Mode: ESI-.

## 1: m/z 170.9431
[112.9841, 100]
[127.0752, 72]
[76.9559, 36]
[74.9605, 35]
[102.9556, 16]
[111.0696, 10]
Likely inorganic or metal-containing ion. (p = 0.80) The spectrum may be mixed. Retention 2162 s. CE 21.5.

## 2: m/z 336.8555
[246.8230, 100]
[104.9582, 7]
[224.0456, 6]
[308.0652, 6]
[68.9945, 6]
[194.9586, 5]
Likely inorganic or metal-containing ion. (p = 0.65). Retention 2162 s. CE 21.5.

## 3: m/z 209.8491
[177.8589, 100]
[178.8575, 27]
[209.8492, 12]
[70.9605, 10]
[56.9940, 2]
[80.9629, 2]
Likely inorganic or metal-containing ion. A better scan would help confirm this. (p = 0.78). Retention 2162 s. CE 21.5.

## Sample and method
Organism or sample type: Solanum lycopersicum
Instrument: Thermo Q Exactive Plus Orbitrap
Preparation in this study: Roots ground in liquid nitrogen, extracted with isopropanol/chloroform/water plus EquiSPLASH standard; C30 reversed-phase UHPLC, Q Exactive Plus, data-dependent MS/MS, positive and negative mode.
Material: roots
Strain: Moneymaker
Treatment: control (no waterlogging)
Method: C30 reversed phase, negative mode
Extract: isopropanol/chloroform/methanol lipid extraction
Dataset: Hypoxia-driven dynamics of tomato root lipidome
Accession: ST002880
